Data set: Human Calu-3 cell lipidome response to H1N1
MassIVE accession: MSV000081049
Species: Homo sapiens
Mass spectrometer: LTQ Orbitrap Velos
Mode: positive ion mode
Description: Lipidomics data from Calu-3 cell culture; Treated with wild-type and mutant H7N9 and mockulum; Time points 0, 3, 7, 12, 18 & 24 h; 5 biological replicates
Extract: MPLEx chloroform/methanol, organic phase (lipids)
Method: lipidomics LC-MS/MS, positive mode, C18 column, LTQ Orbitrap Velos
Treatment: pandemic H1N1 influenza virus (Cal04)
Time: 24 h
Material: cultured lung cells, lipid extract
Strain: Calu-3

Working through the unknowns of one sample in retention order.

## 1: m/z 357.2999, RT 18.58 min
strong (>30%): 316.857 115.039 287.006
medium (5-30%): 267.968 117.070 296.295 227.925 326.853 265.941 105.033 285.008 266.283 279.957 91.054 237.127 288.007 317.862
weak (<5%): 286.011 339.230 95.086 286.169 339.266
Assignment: Best ion formula, uncertain: C21H41O4+.

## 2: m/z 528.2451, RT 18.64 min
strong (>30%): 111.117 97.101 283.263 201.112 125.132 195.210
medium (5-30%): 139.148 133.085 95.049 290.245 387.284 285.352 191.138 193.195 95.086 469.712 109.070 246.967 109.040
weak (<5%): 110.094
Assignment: Small ions: 139.148 C10H19+, 125.132 C9H17+, 111.117 C8H15+, 109.040 C5H5N2O+, 97.101 C7H13+, 95.086 C7H11+, 95.049 C6H7O+.

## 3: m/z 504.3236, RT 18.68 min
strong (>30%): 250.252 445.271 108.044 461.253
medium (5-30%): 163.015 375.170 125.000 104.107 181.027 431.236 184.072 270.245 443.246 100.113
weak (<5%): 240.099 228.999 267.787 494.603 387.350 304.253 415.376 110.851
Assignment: Best ion formula, uncertain: C29H47NO4P+. Another ion of the same compound would help confirm this. (p = 0.55).
Fragment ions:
125.000 C2H6O4P+
163.015 C5H8O4P+
184.072 C5H15NO4P+
250.252 C17H32N+
375.170 C21H28O4P+
431.236 C25H36O4P+ (C4H11N lost)

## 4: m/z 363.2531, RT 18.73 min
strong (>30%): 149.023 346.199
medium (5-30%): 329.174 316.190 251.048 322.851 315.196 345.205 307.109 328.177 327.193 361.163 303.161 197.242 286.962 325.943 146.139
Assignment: Best ion formula, uncertain: C22H35O4+.

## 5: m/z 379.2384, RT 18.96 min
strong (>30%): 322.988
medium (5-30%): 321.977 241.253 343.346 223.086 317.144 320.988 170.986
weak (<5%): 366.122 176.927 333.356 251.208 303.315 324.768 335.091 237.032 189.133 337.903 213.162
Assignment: The ion is C24H31N2O2+. A better scan would help confirm this. Some main peaks are unassigned, so the spectrum may be mixed.

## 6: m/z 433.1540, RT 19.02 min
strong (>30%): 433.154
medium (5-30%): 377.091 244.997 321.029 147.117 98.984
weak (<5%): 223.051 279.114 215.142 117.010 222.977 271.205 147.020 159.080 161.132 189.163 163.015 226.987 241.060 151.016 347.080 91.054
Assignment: Neutral losses: C4H8 to 377.091. Small ions: 161.132 C12H17+, 147.117 C11H15+. Tentative formulas, best first: C24H27NaO4P+ (96% of fragment height).

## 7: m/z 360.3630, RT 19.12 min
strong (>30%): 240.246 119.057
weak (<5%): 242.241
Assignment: The ion is C25H46N+. A better scan would help confirm this.

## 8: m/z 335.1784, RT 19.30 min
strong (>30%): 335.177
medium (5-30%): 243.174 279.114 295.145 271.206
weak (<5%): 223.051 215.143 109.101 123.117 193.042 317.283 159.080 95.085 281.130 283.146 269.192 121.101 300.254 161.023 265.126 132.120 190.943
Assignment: Small ions: 123.117 C9H15+, 121.101 C9H13+, 109.101 C8H13+, 95.085 C7H11+.

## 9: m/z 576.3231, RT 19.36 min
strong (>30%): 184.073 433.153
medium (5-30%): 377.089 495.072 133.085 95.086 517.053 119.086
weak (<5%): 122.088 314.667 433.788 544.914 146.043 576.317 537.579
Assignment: Small ions: 119.086 C9H11+, 95.086 C7H11+.

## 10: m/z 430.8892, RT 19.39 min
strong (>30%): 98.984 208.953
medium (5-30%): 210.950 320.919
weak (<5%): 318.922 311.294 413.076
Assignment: Reads as inorganic or metal-containing ion. (p = 0.80)

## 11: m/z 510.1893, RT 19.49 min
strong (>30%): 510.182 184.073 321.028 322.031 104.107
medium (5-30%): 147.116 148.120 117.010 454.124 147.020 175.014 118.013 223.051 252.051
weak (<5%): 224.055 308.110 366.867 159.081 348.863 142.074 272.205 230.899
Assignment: Small ions: 147.116 C11H15+, 104.107 C5H14NO+.

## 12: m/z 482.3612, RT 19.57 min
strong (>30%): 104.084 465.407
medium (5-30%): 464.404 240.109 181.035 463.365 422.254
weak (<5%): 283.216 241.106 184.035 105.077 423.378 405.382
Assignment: The ion is C24H53NO6P+. A better scan would help confirm this.

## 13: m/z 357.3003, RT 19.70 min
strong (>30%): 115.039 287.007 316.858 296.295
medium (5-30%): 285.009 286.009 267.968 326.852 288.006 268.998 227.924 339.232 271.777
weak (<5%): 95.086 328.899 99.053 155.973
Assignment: Best ion formula, uncertain: C21H41O4+.

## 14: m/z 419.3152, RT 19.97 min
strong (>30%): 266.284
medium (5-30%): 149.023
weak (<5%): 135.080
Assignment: Best ion formula, uncertain: C26H43O4+.

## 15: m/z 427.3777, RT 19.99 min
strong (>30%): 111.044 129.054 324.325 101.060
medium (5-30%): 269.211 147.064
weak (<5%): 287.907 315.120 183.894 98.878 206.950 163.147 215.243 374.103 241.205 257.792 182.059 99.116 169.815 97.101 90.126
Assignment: Ion C26H51O4+, likely [M+H]+ of C26H50O4; structure open. Likely class: Fatty Acyls. (p = 0.96).
Fragment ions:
101.060 C5H9O2+
111.044 C6H7O2+
129.054 C6H9O3+
147.064 C6H11O4+
269.211 C16H29O3+
Possible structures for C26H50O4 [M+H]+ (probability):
bis(8-methylnonyl) hexanedioate, CC(C)CCCCCCCOC(=O)CCCCC(=O)OCCCCCCCC(C)C 0.21
didecyl hexanedioate, CCCCCCCCCCOC(=O)CCCCC(=O)OCCCCCCCCCC 0.08
bis(5-methyl-2-propan-2-ylhexyl) hexanedioate, CC(C)CCC(COC(=O)CCCCC(=O)OCC(CCC(C)C)C(C)C)C(C)C 0.03
none of these 0.68

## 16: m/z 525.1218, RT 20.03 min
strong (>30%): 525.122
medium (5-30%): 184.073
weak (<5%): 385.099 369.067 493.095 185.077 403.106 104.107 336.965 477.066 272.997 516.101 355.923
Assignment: Neutral losses: CH4O to 493.095. Small ions: 104.107 C5H14NO+.

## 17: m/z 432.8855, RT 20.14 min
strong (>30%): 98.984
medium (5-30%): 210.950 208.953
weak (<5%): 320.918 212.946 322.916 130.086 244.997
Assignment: Reads as inorganic or metal-containing ion. (p = 0.80)

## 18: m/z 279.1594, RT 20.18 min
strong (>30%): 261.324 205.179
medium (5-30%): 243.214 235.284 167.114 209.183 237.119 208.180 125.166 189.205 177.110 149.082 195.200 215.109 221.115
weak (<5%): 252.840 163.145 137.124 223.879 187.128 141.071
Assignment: The ion is C16H23O4+. A better scan would help confirm this. Some main peaks are unassigned, so the spectrum may be mixed.

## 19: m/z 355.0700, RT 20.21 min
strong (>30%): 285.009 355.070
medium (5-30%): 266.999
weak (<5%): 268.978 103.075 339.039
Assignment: Reads as siloxane background ion. (p = 0.95)

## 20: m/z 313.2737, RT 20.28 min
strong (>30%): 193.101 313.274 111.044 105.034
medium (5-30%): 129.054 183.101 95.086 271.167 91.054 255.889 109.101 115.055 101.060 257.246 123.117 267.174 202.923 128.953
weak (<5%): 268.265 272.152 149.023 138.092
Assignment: Small ions: 123.117 C9H15+, 109.101 C8H13+, 101.060 C5H9O2+, 95.086 C7H11+, 91.054 C7H7+.

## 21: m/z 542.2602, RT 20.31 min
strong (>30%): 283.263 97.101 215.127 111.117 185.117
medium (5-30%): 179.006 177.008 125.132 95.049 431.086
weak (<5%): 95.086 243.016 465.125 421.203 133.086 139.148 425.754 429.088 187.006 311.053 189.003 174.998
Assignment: Small ions: 125.132 C9H17+, 111.117 C8H15+, 97.101 C7H13+, 95.049 C6H7O+.

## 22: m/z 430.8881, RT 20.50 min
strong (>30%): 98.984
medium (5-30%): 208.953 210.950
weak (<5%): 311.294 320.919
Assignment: Reads as inorganic or metal-containing ion. (p = 0.80)
